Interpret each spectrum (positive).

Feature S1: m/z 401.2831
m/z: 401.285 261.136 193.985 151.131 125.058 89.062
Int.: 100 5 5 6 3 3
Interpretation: Ion formula C20H42NaO6+; adduct and structure open. This ion alone may not settle the call. Retention 2.4 min.

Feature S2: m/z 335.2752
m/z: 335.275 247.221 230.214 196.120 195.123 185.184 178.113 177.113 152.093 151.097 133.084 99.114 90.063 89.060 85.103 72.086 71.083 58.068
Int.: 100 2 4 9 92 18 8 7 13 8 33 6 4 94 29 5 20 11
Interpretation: C18H39O5+; most likely C18H38O5 as [M+H]+. No structure assigned. This scan alone may not settle the call. Retention 2.4 min.
Possible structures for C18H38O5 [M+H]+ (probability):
- 31% 2-[2-[2-(2-decoxyethoxy)ethoxy]ethoxy]ethanol, CCCCCCCCCCOCCOCCOCCOCCO
- 3% 2-[2-[2-[2-(8-methylnonoxy)ethoxy]ethoxy]ethoxy]ethanol, CC(C)CCCCCCCOCCOCCOCCOCCO
- 66% none of these
Peak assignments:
- 335.275: C18H39O5+ (precursor)
- 195.123: C8H19O5+
- 151.097: C6H15O4+

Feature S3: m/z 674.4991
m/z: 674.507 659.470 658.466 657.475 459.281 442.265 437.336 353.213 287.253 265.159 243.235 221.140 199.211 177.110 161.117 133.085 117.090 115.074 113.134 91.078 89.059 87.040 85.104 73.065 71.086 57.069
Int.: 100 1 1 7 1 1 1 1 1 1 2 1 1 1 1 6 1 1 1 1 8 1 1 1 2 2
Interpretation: Tentatively CCCCCCCCCCCOCCOCCOCCOCCOCCOCCOCCOCCOCCOCCOCCO or a related isomer (C33H68O12, [M+NH4]+). Retention 2.4 min.
Possible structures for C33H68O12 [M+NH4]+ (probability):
- 39% CCCCCCCCCCCOCCOCCOCCOCCOCCOCCOCCOCCOCCOCCOCCO
- 61% none of these
Peak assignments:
- 674.507: C33H72NO12+ (precursor)
- 658.466: C32H68NO12+
- 657.475: C33H69O12+
- 459.281: C20H43O11+
- 265.159: C19H21O+
- 177.110: C8H17O4+
- 161.117: C8H17O3+
- 133.085: C6H13O3+
- 117.090: C6H13O2+
- 115.074: C6H11O2+
- 89.059: C4H9O2+
- 73.065: C4H9O+
- 71.086: C5H11+
- 57.069: C4H9+

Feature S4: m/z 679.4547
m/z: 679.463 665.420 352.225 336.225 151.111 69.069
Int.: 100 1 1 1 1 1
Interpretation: C33H68NaO12+; most likely C33H68O12 as [M+Na]+. No structure assigned. This ion alone may not settle the call. Retention 2.4 min.
Peak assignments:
- 679.463: C33H68NaO12+ (precursor)
- 151.111: C10H15O+
- 69.069: C5H9+

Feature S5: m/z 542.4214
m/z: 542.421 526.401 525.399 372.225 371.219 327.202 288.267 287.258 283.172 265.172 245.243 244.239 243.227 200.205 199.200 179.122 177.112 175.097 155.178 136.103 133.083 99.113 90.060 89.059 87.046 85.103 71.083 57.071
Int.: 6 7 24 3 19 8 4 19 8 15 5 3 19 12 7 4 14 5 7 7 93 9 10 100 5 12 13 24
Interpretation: Ion formula C27H60NO9+; adduct and structure open. This scan alone may not settle the call. Some main peaks are unassigned, so the spectrum may be mixed. Retention 2.5 min.

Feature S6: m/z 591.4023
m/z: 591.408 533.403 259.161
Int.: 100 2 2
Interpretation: Tentatively CCCCCCCCCCCOCCOCCOCCOCCOCCOCCOCCOCCOCCO or a related isomer (C29H60O10, [M+Na]+). Class: Organooxygen compounds. This ion alone may not settle the call. Retention 2.5 min.
Peak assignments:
- 591.408: C29H60NaO10+ (precursor)
- 533.403: C29H57O8+

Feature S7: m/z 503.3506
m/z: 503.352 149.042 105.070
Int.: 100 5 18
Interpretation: Tentatively CCCCCCCCCCCOCCOCCOCCOCCOCCOCCOCCO or a related isomer (C25H52O8, [M+Na]+). This ion alone may not settle the call. Retention 2.5 min.
Peak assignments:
- 503.352: C25H52NaO8+ (precursor)
- 149.042: C5H9O5+
- 105.070: C8H9+

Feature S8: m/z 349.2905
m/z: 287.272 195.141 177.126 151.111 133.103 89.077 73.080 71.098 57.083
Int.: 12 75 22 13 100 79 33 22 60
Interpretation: Tentative composition C19H41O5+. This scan alone may not settle the call. Some main peaks are unassigned, so the spectrum may be mixed. Retention 2.5 min.

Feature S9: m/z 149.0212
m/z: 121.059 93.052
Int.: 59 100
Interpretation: Tentative composition C8H5O3+. This scan alone may not settle the call. Retention 2.6 min.

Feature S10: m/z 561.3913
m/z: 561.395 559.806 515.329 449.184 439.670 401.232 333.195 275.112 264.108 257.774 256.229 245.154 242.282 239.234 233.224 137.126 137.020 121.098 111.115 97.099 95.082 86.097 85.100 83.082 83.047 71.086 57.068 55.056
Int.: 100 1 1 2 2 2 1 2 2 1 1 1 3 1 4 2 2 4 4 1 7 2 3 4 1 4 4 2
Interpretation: Fragments with one fitting formula: 111.115 C8H15+, 97.099 C7H13+, 86.097 C5H12N+, 85.100 C6H13+, 71.086 C5H11+, 57.068 C4H9+. Often a marker: 86.097 (leucine or isoleucine immonium); isomers are possible. No formula scored well. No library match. Retention 2.6 min.

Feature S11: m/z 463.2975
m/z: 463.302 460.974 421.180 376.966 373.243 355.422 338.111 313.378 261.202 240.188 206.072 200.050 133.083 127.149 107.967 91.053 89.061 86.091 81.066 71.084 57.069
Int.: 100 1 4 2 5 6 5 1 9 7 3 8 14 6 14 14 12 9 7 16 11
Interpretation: Tentative composition C25H44NaO6+. This scan alone may not settle the call. Retention 2.6 min.

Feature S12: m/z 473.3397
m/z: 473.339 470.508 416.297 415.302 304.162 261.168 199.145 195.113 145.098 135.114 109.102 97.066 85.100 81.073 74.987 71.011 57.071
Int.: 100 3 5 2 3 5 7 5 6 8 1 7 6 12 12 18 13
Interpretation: C24H50NaO7+; most likely C24H50O7 as [M+Na]+. No structure assigned. Class: Organooxygen compounds. This ion alone may not settle the call. Retention 2.6 min.
Peak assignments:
- 473.339: C24H50NaO7+ (precursor)
- 261.168: C13H25O5+
- 109.102: C8H13+
- 97.066: C6H9O+
- 85.100: C6H13+
- 71.011: CH4NaO2+
- 57.071: C4H9+

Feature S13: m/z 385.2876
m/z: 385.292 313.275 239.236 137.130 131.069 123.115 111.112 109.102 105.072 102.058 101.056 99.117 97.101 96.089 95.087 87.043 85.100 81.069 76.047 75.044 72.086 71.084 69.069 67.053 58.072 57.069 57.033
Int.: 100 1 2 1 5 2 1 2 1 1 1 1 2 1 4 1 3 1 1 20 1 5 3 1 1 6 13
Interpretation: Tentative composition C20H42NaO5+. This ion alone may not settle the call. Retention 2.6 min.
Peak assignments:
- 385.292: C20H42NaO5+ (precursor)
- 239.236: C16H31O+
- 131.069: C6H11O3+
- 109.102: C8H13+
- 99.117: C7H15+
- 97.101: C7H13+
- 95.087: C7H11+
- 87.043: C4H7O2+
- 85.100: C6H13+
- 81.069: C6H9+
- 75.044: C3H7O2+
- 71.084: C5H11+
- 69.069: C5H9+
- 57.069: C4H9+
- 57.033: C3H5O+

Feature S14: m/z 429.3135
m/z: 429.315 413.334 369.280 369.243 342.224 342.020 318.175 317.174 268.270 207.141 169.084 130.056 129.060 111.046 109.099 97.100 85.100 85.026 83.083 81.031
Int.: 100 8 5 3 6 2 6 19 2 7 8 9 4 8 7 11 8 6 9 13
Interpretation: Tentative composition C22H46NaO6+. This ion alone may not settle the call. Retention 2.6 min.

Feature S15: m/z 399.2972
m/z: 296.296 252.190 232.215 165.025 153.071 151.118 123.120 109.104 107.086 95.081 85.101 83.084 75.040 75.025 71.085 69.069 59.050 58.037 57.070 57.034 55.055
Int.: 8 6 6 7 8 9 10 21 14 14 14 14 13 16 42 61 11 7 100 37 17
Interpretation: Fragments with one fitting formula: 107.086 C8H11+, 85.101 C6H13+, 83.084 C6H11+, 71.085 C5H11+, 69.069 C5H9+, 59.050 C3H7O+, 57.070 C4H9+, 57.034 C3H5O+, 55.055 C4H7+. No formula scored well. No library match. Retention 2.7 min.

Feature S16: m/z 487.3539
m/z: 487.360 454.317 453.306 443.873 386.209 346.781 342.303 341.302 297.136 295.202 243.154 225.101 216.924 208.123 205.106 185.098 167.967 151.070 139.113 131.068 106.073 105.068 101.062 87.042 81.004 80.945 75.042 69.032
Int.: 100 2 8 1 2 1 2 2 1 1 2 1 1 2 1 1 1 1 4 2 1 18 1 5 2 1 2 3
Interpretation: Tentative composition C25H52NaO7+. This ion alone may not settle the call. Retention 2.7 min.

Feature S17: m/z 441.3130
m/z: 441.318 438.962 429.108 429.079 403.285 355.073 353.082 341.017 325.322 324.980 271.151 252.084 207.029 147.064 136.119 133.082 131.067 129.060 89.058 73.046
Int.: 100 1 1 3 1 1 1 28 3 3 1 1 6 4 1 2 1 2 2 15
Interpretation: Reads as siloxane background ion. Retention 2.7 min.

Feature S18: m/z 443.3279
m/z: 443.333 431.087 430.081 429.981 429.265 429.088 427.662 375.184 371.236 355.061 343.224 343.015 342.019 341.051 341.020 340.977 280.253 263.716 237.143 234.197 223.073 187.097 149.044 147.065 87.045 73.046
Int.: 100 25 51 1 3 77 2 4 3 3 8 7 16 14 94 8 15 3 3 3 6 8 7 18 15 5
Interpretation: Reads as siloxane background ion. This scan alone may not settle the call. Retention 2.7 min.

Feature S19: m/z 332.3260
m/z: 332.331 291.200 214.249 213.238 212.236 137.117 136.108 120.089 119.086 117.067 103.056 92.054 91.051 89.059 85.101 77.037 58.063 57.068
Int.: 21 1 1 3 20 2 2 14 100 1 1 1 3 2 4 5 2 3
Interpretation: [M]+ of C23H42N; probably dodecyl-[(4-ethylphenyl)methyl]-dimethylazanium, CCCCCCCCCCCC[N+](C)(C)Cc1ccc(CC)cc1 or a near isomer. Retention 2.8 min.
Possible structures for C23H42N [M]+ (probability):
- 72% dodecyl-[(4-ethylphenyl)methyl]-dimethylazanium, CCCCCCCCCCCC[N+](C)(C)Cc1ccc(CC)cc1
- 28% none of these
Peak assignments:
- 332.331: C23H42N+ (precursor)
- 212.236: C14H30N+
- 119.086: C9H11+
- 85.101: C6H13+
- 77.037: C6H5+

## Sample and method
Organism: Antarctic bacteria
Instrument: Agilent QTOF
Sample metadata: medium: SCA; treatment: sodium nitroprusside (SNP)
Project: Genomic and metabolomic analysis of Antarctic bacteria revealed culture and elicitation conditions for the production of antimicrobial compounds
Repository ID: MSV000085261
